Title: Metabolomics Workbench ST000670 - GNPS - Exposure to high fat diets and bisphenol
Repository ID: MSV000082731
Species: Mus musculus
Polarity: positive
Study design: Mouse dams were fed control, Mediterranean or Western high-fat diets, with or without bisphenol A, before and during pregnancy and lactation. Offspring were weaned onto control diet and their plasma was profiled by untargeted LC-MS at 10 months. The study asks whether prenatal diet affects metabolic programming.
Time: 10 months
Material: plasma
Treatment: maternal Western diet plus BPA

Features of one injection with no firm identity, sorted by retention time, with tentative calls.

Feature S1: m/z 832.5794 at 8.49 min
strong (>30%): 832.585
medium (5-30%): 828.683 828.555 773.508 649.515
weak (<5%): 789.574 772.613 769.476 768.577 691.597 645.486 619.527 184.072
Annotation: Ion formula probably C46H84NNaO8P+. A better scan would help confirm this.

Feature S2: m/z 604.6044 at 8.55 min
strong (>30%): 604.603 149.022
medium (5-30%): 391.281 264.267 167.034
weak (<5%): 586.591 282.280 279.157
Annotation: Ion formula probably C40H78NO2+. Some main peaks are unassigned, so the spectrum may be mixed.

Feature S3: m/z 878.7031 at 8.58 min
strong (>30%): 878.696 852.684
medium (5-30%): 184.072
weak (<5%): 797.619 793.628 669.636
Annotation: Probably PC O-44:5, C52H96NO7P, as [M+H]+. Confidence 0.83.
Peaks: 184.072 = C5H15NO4P+ | 852.684 = C50H95NO7P+ loss of C2H2 | 878.696 = precursor

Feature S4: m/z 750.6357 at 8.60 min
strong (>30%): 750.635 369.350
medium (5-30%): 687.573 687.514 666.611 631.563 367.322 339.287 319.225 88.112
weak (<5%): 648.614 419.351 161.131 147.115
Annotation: By mass alone: 88.112 C5H14N+. Formula candidates: C49H84NO4+, score 0.45.

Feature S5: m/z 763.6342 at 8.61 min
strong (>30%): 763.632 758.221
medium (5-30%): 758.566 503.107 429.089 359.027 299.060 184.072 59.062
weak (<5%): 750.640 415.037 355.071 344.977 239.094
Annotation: Reads as siloxane background ion. Confidence 0.95.

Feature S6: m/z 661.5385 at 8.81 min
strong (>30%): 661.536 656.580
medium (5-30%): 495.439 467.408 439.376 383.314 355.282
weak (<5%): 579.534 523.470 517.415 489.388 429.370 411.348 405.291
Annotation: Composition C39H74NaO6+; not identified further. Confidence 0.99.
Peaks: 429.370 = C27H50NaO2+ | 661.536 = precursor

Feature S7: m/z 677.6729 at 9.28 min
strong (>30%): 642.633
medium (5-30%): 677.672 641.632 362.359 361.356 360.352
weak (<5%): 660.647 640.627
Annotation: Reads as inorganic or metal-containing ion. Confidence 0.80.

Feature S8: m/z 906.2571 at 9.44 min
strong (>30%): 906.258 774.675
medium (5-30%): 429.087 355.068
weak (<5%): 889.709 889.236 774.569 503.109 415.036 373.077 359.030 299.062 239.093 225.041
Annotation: Reads as siloxane background ion. A better scan would help confirm this. Confidence 0.93.

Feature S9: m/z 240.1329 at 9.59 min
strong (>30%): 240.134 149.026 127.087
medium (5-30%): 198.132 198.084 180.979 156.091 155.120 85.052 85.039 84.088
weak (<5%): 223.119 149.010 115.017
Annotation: By mass alone: 127.087 C6H11N2O+, 85.039 C3H5N2O+.

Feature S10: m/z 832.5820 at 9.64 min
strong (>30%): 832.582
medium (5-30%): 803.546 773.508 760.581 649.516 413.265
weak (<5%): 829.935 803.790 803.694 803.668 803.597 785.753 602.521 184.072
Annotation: Tentatively the lipid PC 38:4 (C46H84NO8P, [M+Na]+). Confidence 0.63.
Peaks: 773.508 = C43H75NaO8P+ loss of C3H9N | 803.546 = C44H79NNaO8P+• | 832.582 = precursor

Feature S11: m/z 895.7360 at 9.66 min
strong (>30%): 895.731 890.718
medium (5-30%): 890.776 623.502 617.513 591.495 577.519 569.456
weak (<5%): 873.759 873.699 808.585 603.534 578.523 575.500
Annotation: Composition C55H100NaO7+; not identified further. Another ion of the same compound would help confirm this.

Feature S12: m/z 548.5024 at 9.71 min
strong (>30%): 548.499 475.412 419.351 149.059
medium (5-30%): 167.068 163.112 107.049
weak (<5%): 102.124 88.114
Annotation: [M+NH4]+ of C35H62O3; probably Irganox 1076, CCCCCCCCCCCCCCCCCCOC(=O)CCc1cc(C(C)(C)C)c(O)c(C(C)(C)C)c1 or a near isomer. Confidence 0.77.
Ranked candidates for C35H62O3 [M+NH4]+: Irganox 1076, CCCCCCCCCCCCCCCCCCOC(=O)CCc1cc(C(C)(C)C)c(O)c(C(C)(C)C)c1 0.77 | octadecyl 3-(2,3-ditert-butyl-4-hydroxyphenyl)propanoate, CCCCCCCCCCCCCCCCCCOC(=O)CCc1ccc(O)c(C(C)(C)C)c1C(C)(C)C 0.03 | none of these 0.20
Peaks: 107.049 = C7H7O+ | 149.059 = C9H9O2+ | 419.351 = C27H47O3+ loss of C8H19N | 475.412 = C31H55O3+ loss of C4H11N | 548.499 = precursor

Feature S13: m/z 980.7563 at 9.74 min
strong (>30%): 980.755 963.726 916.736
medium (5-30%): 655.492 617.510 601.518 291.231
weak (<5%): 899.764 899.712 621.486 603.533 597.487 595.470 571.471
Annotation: Ion formula probably C58H103NNaO9+. Another ion of the same compound would help confirm this. Confidence 0.61.
Peaks: 291.231 = C19H31O2+ | 899.764 = C57H103O7+ loss of CNNaO2 | 916.736 = C57H99NNaO6+ loss of CH2O2 + H2O | 963.726 = C58H100NaO9+ loss of NH3 | 980.755 = precursor

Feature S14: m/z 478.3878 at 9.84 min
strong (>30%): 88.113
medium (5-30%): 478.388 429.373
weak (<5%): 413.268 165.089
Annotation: Ion formula probably C29H52NO4+. Confidence 0.59.
Peaks: 88.113 = C5H14N+ | 478.388 = precursor

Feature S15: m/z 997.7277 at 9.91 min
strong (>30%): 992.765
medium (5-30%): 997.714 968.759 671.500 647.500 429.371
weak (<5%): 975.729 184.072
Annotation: Composition C65H98NaO6+; not identified further. Another ion of the same compound would help confirm this.

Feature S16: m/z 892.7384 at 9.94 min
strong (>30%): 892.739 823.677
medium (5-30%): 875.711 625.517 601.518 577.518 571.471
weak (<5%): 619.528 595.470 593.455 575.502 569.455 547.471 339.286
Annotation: Ion formula probably C57H98NO6+.
Peaks: 547.471 = C35H63O4+ | 571.471 = C37H63O4+ | 577.518 = C37H69O4+ | 601.518 = C39H69O4+ | 625.517 = C41H69O4+ | 823.677 = C53H91O6+ loss of C4H7N | 875.711 = C57H95O6+ loss of NH3 | 892.739 = precursor

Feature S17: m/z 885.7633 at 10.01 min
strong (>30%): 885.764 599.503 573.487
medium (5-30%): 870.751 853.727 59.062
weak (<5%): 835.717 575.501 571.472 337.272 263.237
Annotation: Ion formula probably C55H101N2O6+. Another ion of the same compound would help confirm this. Confidence 0.88.
Peaks: 573.487 = C37H65O4+ | 599.503 = C39H67O4+ | 885.764 = precursor

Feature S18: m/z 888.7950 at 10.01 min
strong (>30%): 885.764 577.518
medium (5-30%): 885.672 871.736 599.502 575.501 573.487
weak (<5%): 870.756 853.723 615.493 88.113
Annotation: Ion C56H106NO6+, likely [M+NH4]+ of C56H102O6; structure open. Class: Glycerolipids. A better scan would help confirm this. Confidence 0.89.
Peaks: 573.487 = C37H65O4+ | 575.501 = C37H67O4+ | 577.518 = C37H69O4+

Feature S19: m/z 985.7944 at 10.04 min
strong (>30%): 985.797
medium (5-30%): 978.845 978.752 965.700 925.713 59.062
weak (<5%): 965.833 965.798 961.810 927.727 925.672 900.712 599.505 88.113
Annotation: Ion formula probably C63H105N2O6+. Another ion of the same compound would help confirm this.

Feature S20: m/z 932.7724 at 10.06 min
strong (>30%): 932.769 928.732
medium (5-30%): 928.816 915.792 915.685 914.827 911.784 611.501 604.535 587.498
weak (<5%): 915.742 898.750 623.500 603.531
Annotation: Ion formula probably C60H102NO6+. A better scan would help confirm this. Some main peaks are unassigned, so the spectrum may be mixed.

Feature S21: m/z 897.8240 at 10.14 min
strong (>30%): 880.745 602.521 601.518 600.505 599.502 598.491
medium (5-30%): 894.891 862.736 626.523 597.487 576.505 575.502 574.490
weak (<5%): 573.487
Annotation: Ion formula probably C59H109O5+. Another ion of the same compound would help confirm this. Confidence 0.52.
Peaks: 573.487 = C37H65O4+ | 575.502 = C37H67O4+ | 576.505 = C37H68O4+• | 598.491 = C39H66O4+• | 599.502 = C39H67O4+ | 600.505 = C39H68O4+• | 601.518 = C39H69O4+ | 602.521 = C39H70O4+•

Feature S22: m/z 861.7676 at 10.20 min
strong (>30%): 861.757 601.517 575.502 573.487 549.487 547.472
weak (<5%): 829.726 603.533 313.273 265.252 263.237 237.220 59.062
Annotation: Ion formula probably C54H102NO6+.

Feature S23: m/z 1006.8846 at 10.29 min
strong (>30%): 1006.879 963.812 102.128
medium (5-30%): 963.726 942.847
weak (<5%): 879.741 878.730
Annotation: Ion formula probably C65H116NO6+. A better scan would help confirm this.

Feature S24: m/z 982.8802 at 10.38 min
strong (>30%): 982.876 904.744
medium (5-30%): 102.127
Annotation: Ion formula probably C63H116NO6+.

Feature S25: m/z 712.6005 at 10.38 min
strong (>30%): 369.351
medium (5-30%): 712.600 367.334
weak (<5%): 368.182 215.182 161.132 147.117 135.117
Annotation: Ion formula probably C49H78NO2+. Confidence 0.62.
Peaks: 367.334 = C27H43+ | 369.351 = C27H45+ | 712.600 = precursor

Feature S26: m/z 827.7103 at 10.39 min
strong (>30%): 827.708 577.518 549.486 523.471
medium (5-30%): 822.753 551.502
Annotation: Ion formula probably C51H96NaO6+. Confidence 0.58.

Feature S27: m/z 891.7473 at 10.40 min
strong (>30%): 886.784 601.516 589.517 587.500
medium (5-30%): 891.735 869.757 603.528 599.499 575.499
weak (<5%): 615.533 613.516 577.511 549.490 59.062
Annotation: Composition C56H100NaO6+; not identified further. Class: Glycerolipids. Another ion of the same compound would help confirm this. Confidence 0.95.

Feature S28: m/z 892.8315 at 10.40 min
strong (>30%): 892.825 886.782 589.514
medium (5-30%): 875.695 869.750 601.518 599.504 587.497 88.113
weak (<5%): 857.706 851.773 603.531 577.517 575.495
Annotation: Ion formula probably C56H110NO6+. A better scan would help confirm this.

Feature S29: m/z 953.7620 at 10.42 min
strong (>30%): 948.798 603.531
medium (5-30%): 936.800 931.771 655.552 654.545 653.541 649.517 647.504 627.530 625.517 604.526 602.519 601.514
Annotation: Ion formula probably C61H102NaO6+.
